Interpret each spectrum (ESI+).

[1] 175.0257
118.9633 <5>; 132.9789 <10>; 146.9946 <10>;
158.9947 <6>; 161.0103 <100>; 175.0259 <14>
Likely calcium adduct ion: CaC3H12O4Na+. tR 1548 s.

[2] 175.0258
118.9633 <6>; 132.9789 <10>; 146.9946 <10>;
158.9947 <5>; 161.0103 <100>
Likely calcium adduct ion: CaC3H12O4Na+. tR 1785 s.

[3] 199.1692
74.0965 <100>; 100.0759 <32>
C12H23O2+; most likely C12H22O2 as [M+H]+. No structure assigned. Much of the strong signal is not assigned to this ion. tR 1624 s.

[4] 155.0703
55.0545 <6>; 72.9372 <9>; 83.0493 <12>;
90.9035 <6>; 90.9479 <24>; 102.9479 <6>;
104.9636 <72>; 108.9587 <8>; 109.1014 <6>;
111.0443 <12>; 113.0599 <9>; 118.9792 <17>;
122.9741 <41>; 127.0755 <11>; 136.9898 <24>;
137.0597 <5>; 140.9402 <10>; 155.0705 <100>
The ion is C8H11O3+. Possibly formed in the source. tR 1665 s.

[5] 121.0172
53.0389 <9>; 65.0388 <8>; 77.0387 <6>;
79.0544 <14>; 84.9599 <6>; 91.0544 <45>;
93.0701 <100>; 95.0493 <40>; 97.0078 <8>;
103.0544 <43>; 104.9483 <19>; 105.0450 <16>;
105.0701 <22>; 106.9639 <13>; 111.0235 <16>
No formula scored well. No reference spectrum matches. tR 1719 s.

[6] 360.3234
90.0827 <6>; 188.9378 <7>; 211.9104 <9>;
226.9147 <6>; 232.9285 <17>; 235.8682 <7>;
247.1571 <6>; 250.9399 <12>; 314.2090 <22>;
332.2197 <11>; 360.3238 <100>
The ion is C22H43NNaO+. This ion alone may not settle the call. tR 1490 s.

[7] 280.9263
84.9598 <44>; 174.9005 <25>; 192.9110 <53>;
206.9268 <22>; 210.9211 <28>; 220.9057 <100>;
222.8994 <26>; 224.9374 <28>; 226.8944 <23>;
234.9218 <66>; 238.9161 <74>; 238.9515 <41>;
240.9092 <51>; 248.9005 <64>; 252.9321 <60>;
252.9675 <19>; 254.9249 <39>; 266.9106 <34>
Reads as inorganic or metal-containing ion. tR 1512 s.

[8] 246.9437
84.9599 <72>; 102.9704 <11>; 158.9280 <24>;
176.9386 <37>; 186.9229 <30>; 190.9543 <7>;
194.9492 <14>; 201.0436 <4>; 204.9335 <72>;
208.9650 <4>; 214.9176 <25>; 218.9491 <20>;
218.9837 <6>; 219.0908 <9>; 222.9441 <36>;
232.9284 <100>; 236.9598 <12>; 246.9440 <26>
Reads as inorganic or metal-containing ion. tR 1480 s.

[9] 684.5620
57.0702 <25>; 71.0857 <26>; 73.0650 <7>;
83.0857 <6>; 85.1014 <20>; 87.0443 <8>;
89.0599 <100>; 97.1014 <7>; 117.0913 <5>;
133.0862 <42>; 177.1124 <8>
[M+NH4]+ of C36H74O10; a weak lead is CCCCCCCCCCCCCCCCCCOCCOCCOCCOCCOCCOCCOCCOCCOCCO or something close to it. tR 1434 s.
Fragment ions: 57.0702 C4H9+ | 71.0857 C5H11+ | 73.0650 C4H9O+ | 83.0857 C6H11+ | 85.1014 C6H13+ | 87.0443 C4H7O2+ | 97.1014 C7H13+ | 117.0913 C6H13O2+
Structure candidates for C36H74O10 [M+NH4]+, most likely first: CCCCCCCCCCCCCCCCCCOCCOCCOCCOCCOCCOCCOCCOCCOCCO: 0.39 | not listed: 0.61

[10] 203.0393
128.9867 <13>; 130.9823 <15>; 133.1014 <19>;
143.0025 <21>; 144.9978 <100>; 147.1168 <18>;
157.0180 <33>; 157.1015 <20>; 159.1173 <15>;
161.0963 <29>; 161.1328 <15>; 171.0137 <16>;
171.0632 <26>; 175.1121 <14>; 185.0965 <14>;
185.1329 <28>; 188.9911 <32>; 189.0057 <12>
Mass differences fit CH4O to 171.0137. No formula scored well. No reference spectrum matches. tR 1565 s.

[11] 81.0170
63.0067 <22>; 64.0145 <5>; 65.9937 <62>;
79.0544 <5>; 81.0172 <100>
Mass differences fit H2O to 63.0067. No formula scored well. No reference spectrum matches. tR 1423 s.

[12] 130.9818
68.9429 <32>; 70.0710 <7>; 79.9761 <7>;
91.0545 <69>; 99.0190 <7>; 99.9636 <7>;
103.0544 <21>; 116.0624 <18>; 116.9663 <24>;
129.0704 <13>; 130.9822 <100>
No formula scored well. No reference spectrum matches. tR 1692 s.

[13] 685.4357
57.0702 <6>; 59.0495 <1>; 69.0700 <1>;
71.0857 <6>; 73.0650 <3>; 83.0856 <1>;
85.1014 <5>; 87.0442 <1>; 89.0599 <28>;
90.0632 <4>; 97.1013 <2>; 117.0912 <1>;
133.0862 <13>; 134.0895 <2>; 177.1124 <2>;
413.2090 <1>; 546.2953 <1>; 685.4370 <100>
The ion is C42H63NaO4P+. This ion alone may not settle the call. tR 1433 s.

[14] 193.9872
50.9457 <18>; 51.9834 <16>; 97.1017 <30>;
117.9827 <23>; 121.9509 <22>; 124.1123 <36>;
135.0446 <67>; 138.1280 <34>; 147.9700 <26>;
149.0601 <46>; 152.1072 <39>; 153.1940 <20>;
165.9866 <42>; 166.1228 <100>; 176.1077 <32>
No formula scored well. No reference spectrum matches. tR 1664 s.

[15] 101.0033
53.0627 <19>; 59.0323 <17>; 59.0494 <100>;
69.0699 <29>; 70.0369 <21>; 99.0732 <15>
The ion is C2H6NaOS+. This ion alone may not settle the call. tR 1497 s.

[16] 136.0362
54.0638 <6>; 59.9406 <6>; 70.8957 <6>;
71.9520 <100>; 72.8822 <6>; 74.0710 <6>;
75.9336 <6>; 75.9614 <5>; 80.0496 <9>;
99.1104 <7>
By mass alone: 80.0496 C5H6N+. No formula scored well. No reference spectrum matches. tR 1479 s.

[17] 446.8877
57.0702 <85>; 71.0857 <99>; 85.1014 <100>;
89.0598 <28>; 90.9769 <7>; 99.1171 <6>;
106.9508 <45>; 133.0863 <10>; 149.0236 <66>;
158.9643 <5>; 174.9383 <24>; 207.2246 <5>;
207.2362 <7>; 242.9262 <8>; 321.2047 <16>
Reads as inorganic or metal-containing ion. A better scan would help confirm this. tR 1451 s.

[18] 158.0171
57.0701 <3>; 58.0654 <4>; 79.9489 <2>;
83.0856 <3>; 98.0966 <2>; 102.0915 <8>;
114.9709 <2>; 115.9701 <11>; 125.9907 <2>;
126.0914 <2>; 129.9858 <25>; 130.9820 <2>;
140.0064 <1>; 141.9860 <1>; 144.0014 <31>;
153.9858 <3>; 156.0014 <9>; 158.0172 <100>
Reads as metal adduct ion. tR 1645 s.

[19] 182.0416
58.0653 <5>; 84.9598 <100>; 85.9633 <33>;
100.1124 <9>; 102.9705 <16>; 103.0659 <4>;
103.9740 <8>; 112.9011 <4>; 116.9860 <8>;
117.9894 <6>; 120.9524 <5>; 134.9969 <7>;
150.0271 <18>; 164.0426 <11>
By mass alone: 58.0653 C3H8N+. No formula scored well. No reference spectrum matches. tR 1478 s.

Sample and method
MS platform: Q Exactive HF
Extract: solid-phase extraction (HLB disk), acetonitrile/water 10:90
Setting: river, Luxembourg monitoring
Material: river surface water
Method: LC-HRMS Q Exactive HF, positive mode
Project: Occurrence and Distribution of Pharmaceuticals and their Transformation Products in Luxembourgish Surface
